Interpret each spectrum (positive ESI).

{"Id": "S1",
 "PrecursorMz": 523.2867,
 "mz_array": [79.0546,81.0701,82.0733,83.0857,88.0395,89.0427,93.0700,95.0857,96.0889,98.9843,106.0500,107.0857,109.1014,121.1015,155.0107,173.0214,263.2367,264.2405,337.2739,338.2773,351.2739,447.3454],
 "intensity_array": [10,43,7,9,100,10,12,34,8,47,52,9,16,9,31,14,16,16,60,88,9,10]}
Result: Tentatively the lipid LPS 18:2 (C24H44NO9P, [M+H]+). The selected precursor is its M+1 isotope peak. Elutes at 11.9 min.

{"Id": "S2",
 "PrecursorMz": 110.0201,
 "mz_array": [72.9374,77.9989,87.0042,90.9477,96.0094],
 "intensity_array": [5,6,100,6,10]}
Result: Probably not a sample metabolite as such: magnesium adduct ion, MgC2H4N3O+. Elutes at 11.9 min.

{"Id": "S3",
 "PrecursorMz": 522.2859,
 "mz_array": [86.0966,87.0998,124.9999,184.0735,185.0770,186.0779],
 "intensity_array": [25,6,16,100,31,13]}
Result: Best ion formula, uncertain: C24H45NO9P+. A better scan would help confirm this. Elutes at 11.9 min.
Peaks: 184.0735 C5H15NO4P+; 124.9999 C2H6O4P+; 86.0966 C5H12N+

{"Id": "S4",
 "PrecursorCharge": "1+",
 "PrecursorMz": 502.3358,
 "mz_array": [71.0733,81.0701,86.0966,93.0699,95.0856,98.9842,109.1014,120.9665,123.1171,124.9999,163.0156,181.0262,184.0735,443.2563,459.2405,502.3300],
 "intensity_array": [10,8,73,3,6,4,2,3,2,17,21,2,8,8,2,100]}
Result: By mass alone: 95.0856 C7H11+, 86.0966 C5H12N+, 81.0701 C6H9+. Ranked ion formulas (unconfirmed): C24H49NNaO8+ (score 0.18, explains 85%). Elutes at 12.0 min.

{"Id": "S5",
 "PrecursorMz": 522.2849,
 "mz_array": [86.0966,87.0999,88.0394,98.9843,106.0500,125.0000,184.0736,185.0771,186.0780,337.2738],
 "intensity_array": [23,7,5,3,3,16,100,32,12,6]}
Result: Likely formula C24H44NO9P ([M+H]+, ion C24H45NO9P+). A better scan would help confirm this. Elutes at 12.0 min.
Peaks: 337.2738 C21H37O3+; 184.0736 C5H15NO4P+; 125.0000 C2H6O4P+; 88.0394 C3H6NO2+; 86.0966 C5H12N+

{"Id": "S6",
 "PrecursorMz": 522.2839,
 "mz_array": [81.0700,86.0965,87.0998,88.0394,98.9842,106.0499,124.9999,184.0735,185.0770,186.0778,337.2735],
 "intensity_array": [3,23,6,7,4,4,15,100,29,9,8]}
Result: Tentatively the lipid LPS 18:2 (C24H44NO9P, [M+H]+). A better scan would help confirm this. Elutes at 12.0 min.
Peaks: 337.2735 C21H37O3+; 184.0735 C5H15NO4P+; 124.9999 C2H6O4P+; 88.0394 C3H6NO2+; 86.0965 C5H12N+

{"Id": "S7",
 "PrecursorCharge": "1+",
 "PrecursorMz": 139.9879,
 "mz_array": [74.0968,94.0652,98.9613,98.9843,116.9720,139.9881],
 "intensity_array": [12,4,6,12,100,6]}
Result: Likely inorganic or metal-containing ion. Elutes at 12.0 min.

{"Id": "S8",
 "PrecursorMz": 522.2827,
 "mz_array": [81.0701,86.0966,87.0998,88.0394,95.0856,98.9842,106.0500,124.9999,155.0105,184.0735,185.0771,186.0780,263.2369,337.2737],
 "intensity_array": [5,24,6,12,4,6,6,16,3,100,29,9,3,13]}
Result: Tentatively the lipid LPS 18:2 (C24H44NO9P, [M+H]+). A better scan would help confirm this. Elutes at 12.0 min.
Peaks: 337.2737 C21H37O3+; 184.0735 C5H15NO4P+; 124.9999 C2H6O4P+; 106.0500 C3H8NO3+; 98.9842 H4O4P+; 95.0856 C7H11+; 88.0394 C3H6NO2+; 86.0966 C5H12N+; 81.0701 C6H9+

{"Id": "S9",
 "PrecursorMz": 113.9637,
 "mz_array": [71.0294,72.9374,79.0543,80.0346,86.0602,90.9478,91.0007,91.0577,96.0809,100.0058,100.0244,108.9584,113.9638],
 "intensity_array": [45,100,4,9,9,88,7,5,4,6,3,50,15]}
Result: Probably not a sample metabolite as such: iron adduct ion, FeC2H4NO+. Elutes at 12.1 min.

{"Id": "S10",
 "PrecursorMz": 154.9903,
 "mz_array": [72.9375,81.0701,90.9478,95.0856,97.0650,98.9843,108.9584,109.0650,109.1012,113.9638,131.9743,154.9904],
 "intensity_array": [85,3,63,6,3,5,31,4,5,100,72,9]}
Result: Likely inorganic or metal-containing ion. Elutes at 12.1 min.

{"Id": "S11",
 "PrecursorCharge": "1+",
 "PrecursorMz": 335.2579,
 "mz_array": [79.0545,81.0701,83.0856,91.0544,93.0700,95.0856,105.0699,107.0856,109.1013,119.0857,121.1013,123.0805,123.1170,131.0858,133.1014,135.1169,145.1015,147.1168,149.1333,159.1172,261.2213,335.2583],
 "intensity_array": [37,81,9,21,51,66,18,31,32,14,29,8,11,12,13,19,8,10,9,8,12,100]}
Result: Tentatively the lipid MG 18:3 (C21H36O4, [M+H-H2O]+). Elutes at 12.2 min.
Peaks: 335.2583 C21H35O3+ (precursor); 261.2213 C18H29O+ (loss of C3H6O2); 159.1172 C12H15+; 149.1333 C11H17+; 147.1168 C11H15+; 145.1015 C11H13+; 135.1169 C10H15+; 133.1014 C10H13+; 131.0858 C10H11+; 123.1170 C9H15+; 123.0805 C8H11O+; 121.1013 C9H13+; 119.0857 C9H11+; 109.1013 C8H13+; 107.0856 C8H11+; 105.0699 C8H9+; 95.0856 C7H11+; 93.0700 C7H9+; 91.0544 C7H7+; 83.0856 C6H11+; 81.0701 C6H9+; 79.0545 C6H7+

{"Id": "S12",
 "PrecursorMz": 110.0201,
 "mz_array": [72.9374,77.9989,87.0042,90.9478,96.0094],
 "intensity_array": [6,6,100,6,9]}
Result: Probably not a sample metabolite as such: magnesium adduct ion, MgC2H4N3O+. Elutes at 12.2 min.

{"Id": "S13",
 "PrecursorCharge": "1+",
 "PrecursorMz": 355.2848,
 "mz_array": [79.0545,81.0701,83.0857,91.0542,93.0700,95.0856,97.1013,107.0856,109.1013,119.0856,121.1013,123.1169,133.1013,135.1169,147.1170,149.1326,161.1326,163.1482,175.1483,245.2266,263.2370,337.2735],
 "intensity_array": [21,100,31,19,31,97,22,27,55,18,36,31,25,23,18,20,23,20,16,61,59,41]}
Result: Likely formula C21H38O4 ([M+H]+, ion C21H39O4+). Elutes at 12.3 min.
Peaks: 337.2735 C21H37O3+ (loss of H2O); 263.2370 C18H31O+ (loss of C3H8O3); 245.2266 C18H29+; 175.1483 C13H19+; 163.1482 C12H19+; 161.1326 C12H17+; 149.1326 C11H17+; 147.1170 C11H15+; 135.1169 C10H15+; 133.1013 C10H13+; 123.1169 C9H15+; 121.1013 C9H13+; 119.0856 C9H11+; 109.1013 C8H13+; 107.0856 C8H11+; 97.1013 C7H13+; 95.0856 C7H11+; 93.0700 C7H9+; 91.0542 C7H7+; 83.0857 C6H11+; 81.0701 C6H9+; 79.0545 C6H7+

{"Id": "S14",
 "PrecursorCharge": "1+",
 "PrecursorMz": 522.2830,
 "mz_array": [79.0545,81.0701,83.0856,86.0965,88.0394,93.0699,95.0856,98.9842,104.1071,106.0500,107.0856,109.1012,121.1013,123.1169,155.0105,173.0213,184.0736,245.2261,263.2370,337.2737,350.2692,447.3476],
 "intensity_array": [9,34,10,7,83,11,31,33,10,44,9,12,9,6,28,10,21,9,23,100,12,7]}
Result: Tentatively the lipid LPS 18:2 (C24H44NO9P, [M+H]+). Elutes at 12.3 min.
Peaks: 350.2692 C21H36NO3+; 337.2737 C21H37O3+; 263.2370 C18H31O+; 245.2261 C18H29+; 184.0736 C5H15NO4P+; 173.0213 C3H10O6P+; 155.0105 C3H8O5P+; 123.1169 C9H15+; 121.1013 C9H13+; 109.1012 C8H13+; 107.0856 C8H11+; 106.0500 C3H8NO3+; 104.1071 C5H14NO+; 98.9842 H4O4P+; 95.0856 C7H11+; 93.0699 C7H9+; 88.0394 C3H6NO2+; 86.0965 C5H12N+; 83.0856 C6H11+; 81.0701 C6H9+; 79.0545 C6H7+

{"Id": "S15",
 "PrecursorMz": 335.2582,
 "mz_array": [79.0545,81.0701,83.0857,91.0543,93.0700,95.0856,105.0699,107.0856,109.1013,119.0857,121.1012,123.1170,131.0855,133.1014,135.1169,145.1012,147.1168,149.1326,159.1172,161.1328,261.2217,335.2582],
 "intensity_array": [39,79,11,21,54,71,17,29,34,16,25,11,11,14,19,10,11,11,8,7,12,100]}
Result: Tentatively the lipid MG 18:3 (C21H36O4, [M+H-H2O]+). Elutes at 12.4 min.
Peaks: 335.2582 C21H35O3+ (precursor); 261.2217 C18H29O+ (loss of C3H6O2); 161.1328 C12H17+; 159.1172 C12H15+; 149.1326 C11H17+; 147.1168 C11H15+; 145.1012 C11H13+; 135.1169 C10H15+; 133.1014 C10H13+; 131.0855 C10H11+; 123.1170 C9H15+; 121.1012 C9H13+; 119.0857 C9H11+; 109.1013 C8H13+; 107.0856 C8H11+; 105.0699 C8H9+; 95.0856 C7H11+; 93.0700 C7H9+; 91.0543 C7H7+; 83.0857 C6H11+; 81.0701 C6H9+; 79.0545 C6H7+

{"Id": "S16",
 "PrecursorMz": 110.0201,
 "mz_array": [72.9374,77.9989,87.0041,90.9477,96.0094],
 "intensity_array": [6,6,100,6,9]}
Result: Probably not a sample metabolite as such: magnesium adduct ion, MgC2H4N3O+. Elutes at 12.4 min.

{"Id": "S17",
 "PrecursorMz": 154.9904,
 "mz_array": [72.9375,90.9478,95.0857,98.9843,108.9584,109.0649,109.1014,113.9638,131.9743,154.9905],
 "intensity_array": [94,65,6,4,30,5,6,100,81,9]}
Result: Likely inorganic or metal-containing ion. Elutes at 12.4 min.

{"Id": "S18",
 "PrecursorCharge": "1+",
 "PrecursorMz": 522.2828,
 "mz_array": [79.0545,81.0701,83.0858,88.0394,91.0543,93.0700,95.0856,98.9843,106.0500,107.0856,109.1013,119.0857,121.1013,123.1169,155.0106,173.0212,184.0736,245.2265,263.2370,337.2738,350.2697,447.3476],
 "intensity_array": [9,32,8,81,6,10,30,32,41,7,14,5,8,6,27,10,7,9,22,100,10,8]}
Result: Tentatively the lipid LPS 18:2 (C24H44NO9P, [M+H]+). Elutes at 12.5 min.
Peaks: 350.2697 C21H36NO3+; 337.2738 C21H37O3+; 263.2370 C18H31O+; 245.2265 C18H29+; 184.0736 C5H15NO4P+; 173.0212 C3H10O6P+; 155.0106 C3H8O5P+; 123.1169 C9H15+; 121.1013 C9H13+; 119.0857 C9H11+; 109.1013 C8H13+; 107.0856 C8H11+; 106.0500 C3H8NO3+; 98.9843 H4O4P+; 95.0856 C7H11+; 93.0700 C7H9+; 91.0543 C7H7+; 88.0394 C3H6NO2+; 83.0858 C6H11+; 81.0701 C6H9+; 79.0545 C6H7+

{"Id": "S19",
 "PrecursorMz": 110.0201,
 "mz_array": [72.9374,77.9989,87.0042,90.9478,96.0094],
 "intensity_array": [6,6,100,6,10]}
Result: Probably not a sample metabolite as such: magnesium adduct ion, MgC2H4N3O+. Elutes at 12.5 min.

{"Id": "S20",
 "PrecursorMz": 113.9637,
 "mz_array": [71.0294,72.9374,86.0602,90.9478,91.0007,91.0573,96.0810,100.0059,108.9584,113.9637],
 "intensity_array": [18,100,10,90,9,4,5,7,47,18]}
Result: Probably not a sample metabolite as such: iron adduct ion, FeC2H4NO+. Elutes at 12.6 min.

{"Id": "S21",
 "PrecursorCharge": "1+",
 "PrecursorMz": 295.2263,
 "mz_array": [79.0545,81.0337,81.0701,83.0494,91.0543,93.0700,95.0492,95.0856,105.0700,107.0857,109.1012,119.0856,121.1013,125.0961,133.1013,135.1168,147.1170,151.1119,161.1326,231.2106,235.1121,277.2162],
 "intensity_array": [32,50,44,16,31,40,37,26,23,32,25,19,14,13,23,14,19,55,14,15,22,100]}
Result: Tentatively the lipid FA 18:3;O (C18H30O3, [M+H]+). Elutes at 12.6 min.
Peaks: 277.2162 C18H29O2+ (loss of H2O); 231.2106 C17H27+ (loss of CH2O2 + H2O); 161.1326 C12H17+; 151.1119 C10H15O+; 147.1170 C11H15+; 135.1168 C10H15+; 133.1013 C10H13+; 125.0961 C8H13O+; 121.1013 C9H13+; 119.0856 C9H11+; 109.1012 C8H13+; 107.0857 C8H11+; 105.0700 C8H9+; 95.0856 C7H11+; 95.0492 C6H7O+; 93.0700 C7H9+; 91.0543 C7H7+; 83.0494 C5H7O+; 81.0701 C6H9+; 81.0337 C5H5O+; 79.0545 C6H7+

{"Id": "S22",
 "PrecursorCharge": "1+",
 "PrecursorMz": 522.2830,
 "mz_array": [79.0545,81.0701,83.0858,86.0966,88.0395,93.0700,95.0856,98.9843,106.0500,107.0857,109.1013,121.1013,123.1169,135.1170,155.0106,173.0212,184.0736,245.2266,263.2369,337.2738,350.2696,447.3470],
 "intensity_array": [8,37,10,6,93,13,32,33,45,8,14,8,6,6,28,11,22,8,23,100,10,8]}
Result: Tentatively the lipid LPS 18:2 (C24H44NO9P, [M+H]+). Elutes at 12.6 min.
Peaks: 350.2696 C21H36NO3+; 337.2738 C21H37O3+; 263.2369 C18H31O+; 245.2266 C18H29+; 184.0736 C5H15NO4P+; 173.0212 C3H10O6P+; 155.0106 C3H8O5P+; 135.1170 C10H15+; 123.1169 C9H15+; 121.1013 C9H13+; 109.1013 C8H13+; 107.0857 C8H11+; 106.0500 C3H8NO3+; 98.9843 H4O4P+; 95.0856 C7H11+; 93.0700 C7H9+; 88.0395 C3H6NO2+; 86.0966 C5H12N+; 83.0858 C6H11+; 81.0701 C6H9+; 79.0545 C6H7+

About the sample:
Sample origin: Solanum lycopersicum
Acquired on: Q Exactive
Material: Placenta
Extract: methanol-water (1:1)
Method: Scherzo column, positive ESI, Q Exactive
Title: Tomato Endophyte Positive Mode
Tags: Tomato, Endophyte
